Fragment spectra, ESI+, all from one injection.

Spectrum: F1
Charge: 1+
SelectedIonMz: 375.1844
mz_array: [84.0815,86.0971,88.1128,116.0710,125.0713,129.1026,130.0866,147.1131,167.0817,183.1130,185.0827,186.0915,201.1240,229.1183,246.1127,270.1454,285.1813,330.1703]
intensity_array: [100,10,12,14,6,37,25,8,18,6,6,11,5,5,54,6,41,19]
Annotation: By mass alone: 147.1131 C6H15N2O2+, 130.0866 C6H12NO2+, 129.1026 C6H13N2O+, 125.0713 C6H9N2O+, 116.0710 C5H10NO2+, 88.1128 C5H14N+, 86.0971 C5H12N+, 84.0815 C5H10N+. Possible markers: 84.0815 (lysine or pipecolate immonium). RT = 28 s

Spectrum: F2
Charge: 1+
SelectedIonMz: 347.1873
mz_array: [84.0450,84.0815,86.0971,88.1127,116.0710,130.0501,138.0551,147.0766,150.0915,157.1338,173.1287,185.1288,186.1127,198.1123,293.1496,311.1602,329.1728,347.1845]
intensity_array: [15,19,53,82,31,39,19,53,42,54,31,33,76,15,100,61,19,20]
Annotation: By mass alone: 157.1338 C8H17N2O+, 150.0915 C9H12NO+, 147.0766 C5H11N2O3+, 138.0551 C7H8NO2+, 130.0501 C5H8NO3+, 116.0710 C5H10NO2+, 88.1127 C5H14N+, 86.0971 C5H12N+, 84.0815 C5H10N+, 84.0450 C4H6NO+. Possible markers: 86.0971 (leucine or isoleucine immonium), 84.0815 (lysine or pipecolate immonium), 84.0450 (glutamate or glutamine fragment). RT = 34 s

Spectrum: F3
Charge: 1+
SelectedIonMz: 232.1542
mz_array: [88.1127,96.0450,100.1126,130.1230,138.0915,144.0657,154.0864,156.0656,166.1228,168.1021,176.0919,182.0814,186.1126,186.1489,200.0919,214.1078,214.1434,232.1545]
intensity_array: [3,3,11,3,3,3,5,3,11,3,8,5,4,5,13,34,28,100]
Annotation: Ion formula C11H22NO4+; adduct and structure open. Confidence 0.99. RT = 37 s.
Peaks: m/z 232.1545 C11H22NO4+ (precursor); m/z 214.1434 C11H20NO3+; m/z 186.1489 C10H20NO2+; m/z 186.1126 C9H16NO3+; m/z 176.0919 C7H14NO4+; m/z 168.1021 C9H14NO2+; m/z 166.1228 C10H16NO+; m/z 154.0864 C8H12NO2+; m/z 144.0657 C6H10NO3+; m/z 138.0915 C8H12NO+; m/z 130.1230 C7H16NO+; m/z 100.1126 C6H14N+; m/z 96.0450 C5H6NO+; m/z 88.1127 C5H14N+

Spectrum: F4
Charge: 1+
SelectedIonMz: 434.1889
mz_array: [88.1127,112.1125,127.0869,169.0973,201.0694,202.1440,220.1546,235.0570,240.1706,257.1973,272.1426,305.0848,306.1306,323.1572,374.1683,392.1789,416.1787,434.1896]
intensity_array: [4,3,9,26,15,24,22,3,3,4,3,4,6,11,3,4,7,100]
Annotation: Likely formula C17H31N5O4S2 ([M+H]+, ion C17H32N5O4S2+). A better scan would help confirm this. Confidence 0.81. RT = 36 s.
Peaks: m/z 434.1896 C17H32N5O4S2+ (precursor); m/z 416.1787 C17H30N5O3S2+; m/z 392.1789 C15H30N5O3S2+; m/z 374.1683 C15H28N5O2S2+; m/z 323.1572 C12H27N4O2S2+; m/z 306.1306 C12H24N3O2S2+; m/z 272.1426 C12H22N3O2S+; m/z 257.1973 C12H25N4O2+; m/z 240.1706 C12H22N3O2+; m/z 235.0570 C8H15N2O2S2+; m/z 220.1546 C10H22NO4+; m/z 202.1440 C10H20NO3+; m/z 169.0973 C8H13N2O2+; m/z 127.0869 C6H11N2O+; m/z 112.1125 C7H14N+; m/z 88.1127 C5H14N+

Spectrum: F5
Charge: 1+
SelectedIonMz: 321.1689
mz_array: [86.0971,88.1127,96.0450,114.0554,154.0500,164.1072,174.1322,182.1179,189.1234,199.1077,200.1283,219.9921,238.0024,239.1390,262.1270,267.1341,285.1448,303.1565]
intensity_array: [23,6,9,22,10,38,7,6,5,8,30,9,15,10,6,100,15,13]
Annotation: By mass alone: 164.1072 C10H14NO+, 114.0554 C5H8NO2+, 96.0450 C5H6NO+, 88.1127 C5H14N+, 86.0971 C5H12N+. Possible markers: 86.0971 (leucine or isoleucine immonium). RT = 39 s

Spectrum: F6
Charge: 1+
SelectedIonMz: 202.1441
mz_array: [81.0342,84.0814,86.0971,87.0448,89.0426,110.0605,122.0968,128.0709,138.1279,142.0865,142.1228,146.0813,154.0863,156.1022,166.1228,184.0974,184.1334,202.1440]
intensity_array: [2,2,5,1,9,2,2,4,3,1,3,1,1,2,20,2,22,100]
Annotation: Best ion formula, uncertain: C10H20NO3+. Confidence 0.86. RT = 27 s.
Peaks: m/z 202.1440 C10H20NO3+ (precursor); m/z 184.1334 C10H18NO2+; m/z 166.1228 C10H16NO+; m/z 156.1022 C8H14NO2+; m/z 154.0863 C8H12NO2+; m/z 146.0813 C6H12NO3+; m/z 142.1228 C8H16NO+; m/z 142.0865 C7H12NO2+; m/z 138.1279 C9H16N+; m/z 128.0709 C6H10NO2+; m/z 122.0968 C8H12N+; m/z 110.0605 C6H8NO+; m/z 87.0448 C4H7O2+; m/z 86.0971 C5H12N+; m/z 84.0814 C5H10N+; m/z 81.0342 C5H5O+

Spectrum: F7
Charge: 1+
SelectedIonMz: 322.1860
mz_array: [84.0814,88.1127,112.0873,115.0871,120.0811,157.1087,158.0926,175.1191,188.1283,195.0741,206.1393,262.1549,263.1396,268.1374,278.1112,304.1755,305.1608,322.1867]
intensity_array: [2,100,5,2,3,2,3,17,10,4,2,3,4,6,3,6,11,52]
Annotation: Mass differences fit NH3 to 305.1608. Candidate ion formulas, none certain: C14H28NO7+ (55% of fragment height). Under C14H28NO7+: peaks explained: 305.1608 C14H25O7+, 304.1755 C14H26NO6+, 188.1283 C9H18NO3+, 88.1127 C5H14N+. RT = 31 s

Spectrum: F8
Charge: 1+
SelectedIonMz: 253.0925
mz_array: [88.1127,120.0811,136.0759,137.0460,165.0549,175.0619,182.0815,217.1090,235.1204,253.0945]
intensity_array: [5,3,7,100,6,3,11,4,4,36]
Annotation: [M+H]+ of C10H12N4O4, probably Deoxyinosine, O=c1[nH]cnc2c1ncn2C1CC(O)C(CO)O1. Likely class: Purine nucleosides. Confidence 0.73. RT = 41 s.
Peaks: m/z 253.0945 C10H13N4O4+ (precursor); m/z 182.0815 C9H12NO3+; m/z 137.0460 C5H5N4O+ (piece *n1cnc2c(=O)[nH]cnc21); m/z 136.0759 C8H10NO+
Possible structures for C10H12N4O4 [M+H]+ (probability): Deoxyinosine, O=c1[nH]cnc2c1ncn2C1CC(O)C(CO)O1, p=73%; other, p=27%

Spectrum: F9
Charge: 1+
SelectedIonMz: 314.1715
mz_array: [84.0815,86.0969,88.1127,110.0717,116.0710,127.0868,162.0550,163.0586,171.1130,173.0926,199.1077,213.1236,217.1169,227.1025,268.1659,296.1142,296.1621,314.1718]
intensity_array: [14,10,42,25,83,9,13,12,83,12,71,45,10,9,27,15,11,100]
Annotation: [M+H]+ of C14H23N3O5; a weak lead is Thr-Pro-Pro, CC(O)C(N)C(=O)N1CCCC1C(=O)N1CCCC1C(=O)O or something close to it. Confidence 0.51. RT = 39 s.
Peaks: m/z 314.1718 C14H24N3O5+ (precursor); m/z 296.1621 C14H22N3O4+; m/z 268.1659 C13H22N3O3+; m/z 227.1025 C10H15N2O4+; m/z 213.1236 C10H17N2O3+; m/z 199.1077 C9H15N2O3+; m/z 173.0926 C7H13N2O3+; m/z 171.1130 C8H15N2O2+; m/z 162.0550 C9H8NO2+; m/z 127.0868 C6H11N2O+; m/z 116.0710 C5H10NO2+; m/z 110.0717 C5H8N3+; m/z 88.1127 C5H14N+; m/z 86.0969 C5H12N+; m/z 84.0815 C5H10N+
Possible structures for C14H23N3O5 [M+H]+ (probability): Thr-Pro-Pro, CC(O)C(N)C(=O)N1CCCC1C(=O)N1CCCC1C(=O)O, p=41%; Pro-Thr-Pro, CC(O)C(NC(=O)C1CCCN1)C(=O)N1CCCC1C(=O)O, p=4%; other, p=55%

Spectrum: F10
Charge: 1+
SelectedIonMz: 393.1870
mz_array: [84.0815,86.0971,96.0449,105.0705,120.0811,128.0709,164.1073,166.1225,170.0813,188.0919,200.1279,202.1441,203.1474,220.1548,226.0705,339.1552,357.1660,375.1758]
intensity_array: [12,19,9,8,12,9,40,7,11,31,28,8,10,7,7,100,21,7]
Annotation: Best ion formula, uncertain: C16H29N2O9+. Confidence 0.59. RT = 41 s.
Peaks: m/z 375.1758 C16H27N2O8+; m/z 357.1660 C16H25N2O7+; m/z 339.1552 C16H23N2O6+; m/z 220.1548 C10H22NO4+; m/z 202.1441 C10H20NO3+; m/z 200.1279 C10H18NO3+; m/z 188.0919 C8H14NO4+; m/z 170.0813 C8H12NO3+; m/z 166.1225 C10H16NO+; m/z 164.1073 C10H14NO+; m/z 128.0709 C6H10NO2+; m/z 120.0811 C8H10N+; m/z 105.0705 C8H9+; m/z 96.0449 C5H6NO+; m/z 86.0971 C5H12N+; m/z 84.0815 C5H10N+
Possible structures for C16H28N2O9 [M+H]+ (probability): CC(C)CC(NCC1(O)OCC(O)C1O)C(=O)NC(CCC(=O)O)C(=O)O (in silico), p=12%; other, p=88%

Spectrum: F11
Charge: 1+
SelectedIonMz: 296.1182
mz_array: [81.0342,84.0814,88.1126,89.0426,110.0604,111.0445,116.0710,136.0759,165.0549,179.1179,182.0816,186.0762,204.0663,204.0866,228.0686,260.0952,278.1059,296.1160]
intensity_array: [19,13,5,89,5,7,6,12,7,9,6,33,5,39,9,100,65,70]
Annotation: By mass alone: 136.0759 C8H10NO+, 116.0710 C5H10NO2+, 111.0445 C6H7O2+, 88.1126 C5H14N+, 84.0814 C5H10N+, 81.0342 C5H5O+. RT = 43 s

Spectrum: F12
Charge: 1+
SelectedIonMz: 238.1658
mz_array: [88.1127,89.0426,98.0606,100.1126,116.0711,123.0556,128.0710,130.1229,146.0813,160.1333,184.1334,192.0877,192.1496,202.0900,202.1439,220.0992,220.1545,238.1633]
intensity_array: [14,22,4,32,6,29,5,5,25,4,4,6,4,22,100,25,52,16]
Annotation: Best ion formula, uncertain: C10H24NO5+. Another ion of the same compound would help confirm this. Confidence 0.81. RT = 38 s.
Peaks: m/z 238.1633 C10H24NO5+ (precursor); m/z 220.1545 C10H22NO4+; m/z 202.1439 C10H20NO3+; m/z 184.1334 C10H18NO2+; m/z 130.1229 C7H16NO+; m/z 128.0710 C6H10NO2+; m/z 116.0711 C5H10NO2+; m/z 100.1126 C6H14N+; m/z 98.0606 C5H8NO+; m/z 88.1127 C5H14N+

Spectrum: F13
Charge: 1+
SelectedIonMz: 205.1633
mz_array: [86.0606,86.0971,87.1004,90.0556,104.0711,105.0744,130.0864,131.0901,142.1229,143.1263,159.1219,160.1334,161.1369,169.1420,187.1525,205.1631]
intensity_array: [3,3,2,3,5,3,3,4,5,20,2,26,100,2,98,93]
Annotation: Ion formula C10H22NO3+; adduct and structure open. What was isolated is the M+1 isotope of that ion. RT = 40 s

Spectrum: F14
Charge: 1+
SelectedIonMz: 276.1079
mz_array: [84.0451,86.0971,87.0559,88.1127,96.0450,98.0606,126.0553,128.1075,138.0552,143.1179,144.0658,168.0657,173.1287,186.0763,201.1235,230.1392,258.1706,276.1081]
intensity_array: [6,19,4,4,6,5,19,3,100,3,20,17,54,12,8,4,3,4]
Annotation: [M+H-H2O]+ of C11H19NO8, probably N-Acetylmuramic Acid, CC(=O)NC1C(O)OC(CO)C(O)C1OC(C)C(=O)O. Likely class: Organooxygen compounds. Confidence 0.73. RT = 41 s.
Peaks: m/z 276.1081 C11H18NO7+ (precursor); m/z 186.0763 C8H12NO4+; m/z 168.0657 C8H10NO3+; m/z 144.0658 C6H10NO3+; m/z 138.0552 C7H8NO2+; m/z 126.0553 C6H8NO2+; m/z 98.0606 C5H8NO+; m/z 96.0450 C5H6NO+; m/z 86.0971 C5H12N+; m/z 84.0451 C4H6NO+
Possible structures (probability): N-Acetylmuramic Acid, CC(=O)NC1C(O)OC(CO)C(O)C1OC(C)C(=O)O as [M+H-H2O]+, p=73%; CC(O)=NC1C2OCC(O2)C(O)C1OC(C)C(=O)O as [M+H]+, p=13%; other, p=14%

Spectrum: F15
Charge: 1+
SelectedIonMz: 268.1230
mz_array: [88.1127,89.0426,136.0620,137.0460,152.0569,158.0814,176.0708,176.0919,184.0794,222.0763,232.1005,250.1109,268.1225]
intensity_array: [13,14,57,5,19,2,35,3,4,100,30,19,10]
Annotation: By mass alone: 137.0460 C5H5N4O+, 136.0620 C5H6N5+, 88.1127 C5H14N+. Possible markers: 136.0620 (protonated adenine). RT = 29 s

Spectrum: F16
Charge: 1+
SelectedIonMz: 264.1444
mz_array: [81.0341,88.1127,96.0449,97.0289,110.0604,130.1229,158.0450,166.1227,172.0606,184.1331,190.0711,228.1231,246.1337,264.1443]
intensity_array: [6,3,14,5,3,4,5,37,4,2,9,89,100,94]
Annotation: [M+H]+ of C11H21NO6; a weak lead is 3,4,5,6-tetrahydroxy-N-(3-methylbutyl)oxane-2-carboxamide, CC(C)CCNC(=O)C1OC(O)C(O)C(O)C1O or something close to it. Likely class: Organooxygen compounds. Confidence 0.58. RT = 44 s.
Peaks: m/z 264.1443 C11H22NO6+ (precursor); m/z 246.1337 C11H20NO5+; m/z 228.1231 C11H18NO4+; m/z 190.0711 C7H12NO5+; m/z 166.1227 C10H16NO+; m/z 97.0289 C5H5O2+; m/z 96.0449 C5H6NO+; m/z 81.0341 C5H5O+
Possible structures for C11H21NO6 [M+H]+ (probability): 3,4,5,6-tetrahydroxy-N-(3-methylbutyl)oxane-2-carboxamide, CC(C)CCNC(=O)C1OC(O)C(O)C(O)C1O, p=58%; 3,4,5,6-tetrahydroxy-N-pentyloxane-2-carboxamide, CCCCCNC(=O)C1OC(O)C(O)C(O)C1O, p=15%; other, p=27%

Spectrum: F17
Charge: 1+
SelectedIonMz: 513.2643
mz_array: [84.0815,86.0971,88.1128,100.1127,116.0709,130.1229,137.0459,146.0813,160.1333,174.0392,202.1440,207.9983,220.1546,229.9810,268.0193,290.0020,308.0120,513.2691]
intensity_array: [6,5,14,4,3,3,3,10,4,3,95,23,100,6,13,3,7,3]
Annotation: By mass alone: 146.0813 C6H12NO3+, 88.1128 C5H14N+, 84.0815 C5H10N+. RT = 35 s

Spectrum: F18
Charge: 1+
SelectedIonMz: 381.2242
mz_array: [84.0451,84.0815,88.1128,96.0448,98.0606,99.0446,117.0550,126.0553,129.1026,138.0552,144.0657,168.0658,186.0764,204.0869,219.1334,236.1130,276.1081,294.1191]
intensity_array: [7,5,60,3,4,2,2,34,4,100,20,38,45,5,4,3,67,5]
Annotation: By mass alone: 168.0658 C8H10NO3+, 144.0657 C6H10NO3+, 138.0552 C7H8NO2+, 126.0553 C6H8NO2+, 88.1128 C5H14N+, 84.0451 C4H6NO+. RT = 35 s

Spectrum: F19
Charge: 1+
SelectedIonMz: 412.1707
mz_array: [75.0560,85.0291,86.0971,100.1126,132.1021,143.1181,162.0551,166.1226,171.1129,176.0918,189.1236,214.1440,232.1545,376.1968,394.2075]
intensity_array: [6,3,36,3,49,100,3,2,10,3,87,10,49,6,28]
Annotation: By mass alone: 143.1181 C7H15N2O+, 132.1021 C6H14NO2+, 86.0971 C5H12N+, 75.0560 C2H7N2O+. Possible markers: 86.0971 (leucine or isoleucine immonium). RT = 52 s

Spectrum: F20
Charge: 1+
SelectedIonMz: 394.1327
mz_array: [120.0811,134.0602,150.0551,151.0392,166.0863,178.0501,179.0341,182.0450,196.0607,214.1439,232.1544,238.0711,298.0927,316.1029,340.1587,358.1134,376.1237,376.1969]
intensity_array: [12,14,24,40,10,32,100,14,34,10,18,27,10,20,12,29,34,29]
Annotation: [M+H]+ of C15H23NO11; a weak lead is CC(=O)NC1C(O)CC(O)(C(=O)O)OC1C(OC(C)=O)C(O)COC(C)=O or something close to it. Confidence 0.51. RT = 40 s.
Peaks: m/z 376.1237 C15H22NO10+; m/z 358.1134 C15H20NO9+; m/z 316.1029 C13H18NO8+; m/z 298.0927 C13H16NO7+; m/z 232.1544 C11H22NO4+; m/z 214.1439 C11H20NO3+; m/z 196.0607 C9H10NO4+; m/z 182.0450 C8H8NO4+; m/z 179.0341 C9H7O4+; m/z 178.0501 C9H8NO3+; m/z 166.0863 C9H12NO2+; m/z 151.0392 C8H7O3+; m/z 150.0551 C8H8NO2+; m/z 134.0602 C8H8NO+; m/z 120.0811 C8H10N+
Possible structures for C15H23NO11 [M+H]+ (probability): CC(=O)NC1C(O)CC(O)(C(=O)O)OC1C(OC(C)=O)C(O)COC(C)=O, p=31%; CC(=O)NC1C(O)CC(O)(C(=O)O)OC1C(O)C(COC(C)=O)OC(C)=O, p=14%; CC(=O)NC(C(O)CC(=O)C(=O)O)C(O)C(OC(C)=O)C(O)COC(C)=O, p=6%; CC(=O)NC(C(O)CC(=O)C(=O)O)C(O)C(O)C(COC(C)=O)OC(C)=O, p=4%; other, p=45%

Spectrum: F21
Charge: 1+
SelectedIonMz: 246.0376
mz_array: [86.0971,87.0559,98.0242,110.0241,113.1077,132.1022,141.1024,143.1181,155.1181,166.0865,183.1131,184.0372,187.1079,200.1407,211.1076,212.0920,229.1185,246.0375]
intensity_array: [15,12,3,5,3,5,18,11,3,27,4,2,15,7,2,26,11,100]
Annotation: Ion formula C10H9NNaO5+; adduct and structure open. Another ion of the same compound would help confirm this. Much of the strong signal is not assigned to this ion. RT = 49 s

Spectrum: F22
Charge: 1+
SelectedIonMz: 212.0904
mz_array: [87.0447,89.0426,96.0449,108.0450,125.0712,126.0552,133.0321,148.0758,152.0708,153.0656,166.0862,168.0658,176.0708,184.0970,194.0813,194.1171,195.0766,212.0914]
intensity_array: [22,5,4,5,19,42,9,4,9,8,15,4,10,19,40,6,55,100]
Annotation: Mass differences fit H2O to 194.0813, CH2O2 to 166.0862. By mass alone: 168.0658 C8H10NO3+, 152.0708 C8H10NO2+, 126.0552 C6H8NO2+, 108.0450 C6H6NO+, 96.0449 C5H6NO+, 87.0447 C4H7O2+. RT = 31 s

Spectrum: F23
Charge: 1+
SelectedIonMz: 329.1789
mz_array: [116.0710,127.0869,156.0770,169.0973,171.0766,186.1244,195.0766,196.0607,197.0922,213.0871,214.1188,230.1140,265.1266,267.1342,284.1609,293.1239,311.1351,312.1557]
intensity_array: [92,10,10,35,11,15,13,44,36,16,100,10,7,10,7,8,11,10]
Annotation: By mass alone: 127.0869 C6H11N2O+, 116.0710 C5H10NO2+. Candidate ion formulas, none certain: C12H26N4NaO5+ (79% of fragment height). RT = 41 s

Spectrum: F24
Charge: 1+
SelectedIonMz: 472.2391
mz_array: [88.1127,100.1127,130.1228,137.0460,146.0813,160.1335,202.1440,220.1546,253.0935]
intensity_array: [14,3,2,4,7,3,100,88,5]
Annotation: Candidate ion formulas, none certain: C19H38NO12+ (92% of fragment height). Under C19H38NO12+: assigned ions: 253.0935 C9H17O8+, 220.1546 C10H22NO4+, 202.1440 C10H20NO3+. RT = 33 s

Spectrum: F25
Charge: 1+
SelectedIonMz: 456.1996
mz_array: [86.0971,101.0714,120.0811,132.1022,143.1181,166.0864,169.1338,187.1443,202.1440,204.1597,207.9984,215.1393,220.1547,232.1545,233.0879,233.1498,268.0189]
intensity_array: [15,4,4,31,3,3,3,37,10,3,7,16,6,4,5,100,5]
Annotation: By mass alone: 132.1022 C6H14NO2+, 86.0971 C5H12N+. RT = 49 s

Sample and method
Organism or sample type: Mus musculus
MS platform: Q Exactive
Preparation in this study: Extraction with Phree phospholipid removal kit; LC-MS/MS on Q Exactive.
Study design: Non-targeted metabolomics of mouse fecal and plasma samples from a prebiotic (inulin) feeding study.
Sample metadata: extract: Phree phospholipid removal kit; material: feces; treatment: inulin prebiotic
Dataset: Plasma and Fecal Samples
MassIVE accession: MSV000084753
